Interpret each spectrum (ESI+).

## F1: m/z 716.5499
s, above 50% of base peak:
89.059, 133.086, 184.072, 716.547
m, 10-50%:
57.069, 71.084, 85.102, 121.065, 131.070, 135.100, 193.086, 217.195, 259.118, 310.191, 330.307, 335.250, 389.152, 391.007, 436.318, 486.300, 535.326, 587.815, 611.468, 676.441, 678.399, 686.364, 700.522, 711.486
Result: Fragments with one fitting formula: 133.086 C6H13O3+, 121.065 C8H9O+, 89.059 C4H9O2+. No confident formula. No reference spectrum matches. RT = 6.8 min

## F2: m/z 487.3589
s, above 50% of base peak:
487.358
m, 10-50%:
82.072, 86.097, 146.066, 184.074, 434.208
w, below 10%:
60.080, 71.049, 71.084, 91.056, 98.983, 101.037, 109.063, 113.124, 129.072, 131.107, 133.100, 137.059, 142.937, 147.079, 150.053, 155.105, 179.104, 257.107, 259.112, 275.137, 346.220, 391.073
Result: Fragments with one fitting formula: 86.097 C5H12N+, 71.049 C4H7O+, 60.080 C3H10N+. No confident formula. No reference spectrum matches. RT = 5.6 min

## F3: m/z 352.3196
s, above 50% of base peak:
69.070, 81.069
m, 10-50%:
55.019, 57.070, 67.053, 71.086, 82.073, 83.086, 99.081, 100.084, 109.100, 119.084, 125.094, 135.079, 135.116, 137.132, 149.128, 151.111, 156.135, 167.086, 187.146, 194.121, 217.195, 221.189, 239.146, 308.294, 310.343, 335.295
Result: Best ion formula, uncertain: C22H42NO2+. RT = 5.8 min.
Peak assignments: 335.295 = C22H39O2+ (NH3 lost); 308.294 = C20H38NO+ (C2H4O lost); 221.189 = C15H25O+; 151.111 = C10H15O+; 137.132 = C10H17+; 135.116 = C10H15+; 99.081 = C6H11O+; 83.086 = C6H11+; 81.069 = C6H9+; 71.086 = C5H11+; 69.070 = C5H9+; 57.070 = C4H9+; 55.019 = C3H3O+

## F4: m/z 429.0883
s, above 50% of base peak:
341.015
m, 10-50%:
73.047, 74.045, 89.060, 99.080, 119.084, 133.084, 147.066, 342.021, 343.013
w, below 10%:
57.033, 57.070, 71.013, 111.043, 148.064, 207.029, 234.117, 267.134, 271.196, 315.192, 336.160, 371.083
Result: Likely siloxane background ion. RT = 6.0 min

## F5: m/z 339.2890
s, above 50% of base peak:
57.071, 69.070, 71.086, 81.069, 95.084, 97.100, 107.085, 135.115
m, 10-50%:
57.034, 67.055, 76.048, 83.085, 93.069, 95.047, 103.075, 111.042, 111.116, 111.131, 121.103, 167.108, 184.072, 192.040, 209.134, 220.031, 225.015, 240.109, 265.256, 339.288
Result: Ion formula C21H39O3+; adduct and structure open. RT = 4.7 min

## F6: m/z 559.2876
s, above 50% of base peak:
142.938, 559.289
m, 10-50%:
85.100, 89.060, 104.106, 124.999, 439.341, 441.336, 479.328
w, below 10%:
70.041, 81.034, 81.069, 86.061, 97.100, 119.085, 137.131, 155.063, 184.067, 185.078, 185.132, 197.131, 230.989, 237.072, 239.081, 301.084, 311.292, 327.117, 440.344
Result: Fragments with one fitting formula: 119.085 C9H11+, 104.106 C5H14NO+, 97.100 C7H13+, 89.060 C4H9O2+, 86.061 C4H8NO+, 85.100 C6H13+, 81.034 C5H5O+. No confident formula. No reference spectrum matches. RT = 6.8 min

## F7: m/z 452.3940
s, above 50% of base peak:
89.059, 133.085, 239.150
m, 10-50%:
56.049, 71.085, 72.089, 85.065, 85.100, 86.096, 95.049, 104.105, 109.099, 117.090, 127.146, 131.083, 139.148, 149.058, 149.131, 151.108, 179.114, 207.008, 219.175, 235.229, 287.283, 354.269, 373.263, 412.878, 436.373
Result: Best ion formula, uncertain: C24H54NO6+. RT = 6.8 min

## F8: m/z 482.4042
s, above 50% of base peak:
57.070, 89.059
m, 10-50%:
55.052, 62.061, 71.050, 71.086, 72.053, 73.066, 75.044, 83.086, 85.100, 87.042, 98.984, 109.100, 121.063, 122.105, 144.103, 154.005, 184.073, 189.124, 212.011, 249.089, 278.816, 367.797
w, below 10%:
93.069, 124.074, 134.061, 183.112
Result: Fragments with one fitting formula: 93.069 C7H9+, 89.059 C4H9O2+, 85.100 C6H13+, 83.086 C6H11+, 75.044 C3H7O2+, 71.086 C5H11+, 71.050 C4H7O+, 62.061 C2H8NO+, 57.070 C4H9+. No confident formula. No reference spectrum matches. RT = 5.2 min

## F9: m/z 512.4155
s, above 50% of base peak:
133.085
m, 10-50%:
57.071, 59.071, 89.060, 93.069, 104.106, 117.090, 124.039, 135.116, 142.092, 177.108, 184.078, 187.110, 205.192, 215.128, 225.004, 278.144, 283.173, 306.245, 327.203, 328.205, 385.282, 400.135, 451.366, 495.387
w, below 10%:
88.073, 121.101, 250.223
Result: Best ion formula, uncertain: C26H58NO8+. RT = 6.0 min

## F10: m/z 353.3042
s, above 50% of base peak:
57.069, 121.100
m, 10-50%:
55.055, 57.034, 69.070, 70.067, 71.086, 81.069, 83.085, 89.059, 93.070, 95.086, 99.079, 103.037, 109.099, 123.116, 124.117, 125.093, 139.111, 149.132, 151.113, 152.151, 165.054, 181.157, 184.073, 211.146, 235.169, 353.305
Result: Fragments with one fitting formula: 149.132 C11H17+, 123.116 C9H15+, 121.100 C9H13+, 95.086 C7H11+, 93.070 C7H9+, 89.059 C4H9O2+, 83.085 C6H11+, 71.086 C5H11+, 69.070 C5H9+, 57.069 C4H9+, 57.034 C3H5O+. No confident formula. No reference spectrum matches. RT = 5.2 min

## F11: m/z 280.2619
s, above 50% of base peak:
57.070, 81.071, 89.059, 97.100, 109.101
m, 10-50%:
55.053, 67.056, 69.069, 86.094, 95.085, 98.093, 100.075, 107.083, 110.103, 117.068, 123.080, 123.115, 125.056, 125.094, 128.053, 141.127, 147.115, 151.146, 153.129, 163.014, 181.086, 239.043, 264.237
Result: Ion formula C18H34NO+; adduct and structure open. This scan alone may not settle the call. RT = 5.2 min

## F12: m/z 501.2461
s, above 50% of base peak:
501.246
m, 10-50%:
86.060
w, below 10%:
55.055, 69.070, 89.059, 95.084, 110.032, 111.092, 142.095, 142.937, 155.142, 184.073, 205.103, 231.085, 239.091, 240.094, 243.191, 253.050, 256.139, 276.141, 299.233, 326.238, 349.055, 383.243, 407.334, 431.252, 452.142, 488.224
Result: Fragments with one fitting formula: 111.092 C6H11N2+, 89.059 C4H9O2+, 86.060 C4H8NO+, 69.070 C5H9+, 55.055 C4H7+. No confident formula. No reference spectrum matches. RT = 5.4 min

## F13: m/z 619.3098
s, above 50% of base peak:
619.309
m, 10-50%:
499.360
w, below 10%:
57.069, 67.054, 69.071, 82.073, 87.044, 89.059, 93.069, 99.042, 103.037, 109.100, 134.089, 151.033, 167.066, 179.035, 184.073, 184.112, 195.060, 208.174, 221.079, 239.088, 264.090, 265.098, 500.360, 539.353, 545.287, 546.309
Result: Neutral losses: SO3 to 539.353. Fragments with one fitting formula: 89.059 C4H9O2+, 87.044 C4H7O2+, 67.054 C5H7+, 57.069 C4H9+. No confident formula. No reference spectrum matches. RT = 4.4 min

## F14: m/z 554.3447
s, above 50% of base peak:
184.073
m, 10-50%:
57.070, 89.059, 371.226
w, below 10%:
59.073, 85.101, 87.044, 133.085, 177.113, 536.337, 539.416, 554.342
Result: Best ion formula, uncertain: C26H53NO9P+. Class: Glycerophospholipids. RT = 4.8 min.
Peak assignments: 554.342 = C26H53NO9P+ (precursor); 536.337 = C26H51NO8P+ (H2O lost); 184.073 = C5H15NO4P+; 177.113 = C8H17O4+; 133.085 = C6H13O3+; 89.059 = C4H9O2+; 87.044 = C4H7O2+; 85.101 = C6H13+; 57.070 = C4H9+
Structure candidates for C26H52NO9P [M+H]+, most likely first: CC(=O)OC(COCCCCCCCCCCCCCCCC(=O)O)COP(=O)([O-])OCC[N+](C)(C)C (0.10); none of these (0.90)

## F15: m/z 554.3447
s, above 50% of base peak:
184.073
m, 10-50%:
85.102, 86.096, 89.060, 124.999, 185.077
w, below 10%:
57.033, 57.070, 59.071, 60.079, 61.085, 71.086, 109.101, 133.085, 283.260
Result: A weak lead: PC 18:0;O, C26H52NO9P, [M+H]+. RT = 5.5 min.
Peak assignments: 184.073 = C5H15NO4P+; 133.085 = C6H13O3+; 124.999 = C2H6O4P+; 109.101 = C8H13+; 89.060 = C4H9O2+; 86.096 = C5H12N+; 85.102 = C6H13+; 71.086 = C5H11+; 57.070 = C4H9+; 57.033 = C3H5O+

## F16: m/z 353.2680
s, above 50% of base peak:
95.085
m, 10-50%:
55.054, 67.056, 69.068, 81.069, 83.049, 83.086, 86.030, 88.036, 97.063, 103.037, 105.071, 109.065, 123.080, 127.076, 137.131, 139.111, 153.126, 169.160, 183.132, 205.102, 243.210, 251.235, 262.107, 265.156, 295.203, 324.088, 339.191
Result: Best ion formula, uncertain: C21H37O4+. RT = 4.7 min

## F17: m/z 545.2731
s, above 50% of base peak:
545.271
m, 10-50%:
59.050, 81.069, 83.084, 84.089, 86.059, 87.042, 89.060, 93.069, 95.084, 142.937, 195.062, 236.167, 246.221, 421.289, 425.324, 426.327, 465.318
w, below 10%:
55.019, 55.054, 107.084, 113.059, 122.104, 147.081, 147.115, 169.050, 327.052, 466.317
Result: Neutral losses: SO3 to 465.318. Fragments with one fitting formula: 93.069 C7H9+, 89.060 C4H9O2+, 86.059 C4H8NO+, 81.069 C6H9+, 59.050 C3H7O+, 55.054 C4H7+. No confident formula. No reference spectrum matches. RT = 5.5 min

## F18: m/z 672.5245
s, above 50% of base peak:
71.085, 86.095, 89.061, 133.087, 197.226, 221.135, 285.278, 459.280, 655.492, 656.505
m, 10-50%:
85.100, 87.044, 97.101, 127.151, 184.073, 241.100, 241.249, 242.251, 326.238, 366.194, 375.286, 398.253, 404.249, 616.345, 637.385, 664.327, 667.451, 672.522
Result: Fragments with one fitting formula: 133.087 C6H13O3+, 97.101 C7H13+, 89.061 C4H9O2+, 87.044 C4H7O2+, 85.100 C6H13+, 71.085 C5H11+. No confident formula. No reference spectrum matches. RT = 6.2 min

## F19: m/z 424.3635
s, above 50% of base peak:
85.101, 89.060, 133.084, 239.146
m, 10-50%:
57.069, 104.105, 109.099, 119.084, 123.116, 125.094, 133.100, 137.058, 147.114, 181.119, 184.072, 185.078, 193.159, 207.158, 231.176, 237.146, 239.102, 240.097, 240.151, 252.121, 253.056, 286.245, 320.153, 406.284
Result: [M+NH4]+ of C22H46O6; a weak lead is Laureth-5, CCCCCCCCCCCCOCCOCCOCCOCCOCCO or something close to it. Much of the strong signal is not assigned to this ion. RT = 5.1 min

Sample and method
Organism: Tunicata
Instrument: 6545 Q-TOF LC/MS
Preparation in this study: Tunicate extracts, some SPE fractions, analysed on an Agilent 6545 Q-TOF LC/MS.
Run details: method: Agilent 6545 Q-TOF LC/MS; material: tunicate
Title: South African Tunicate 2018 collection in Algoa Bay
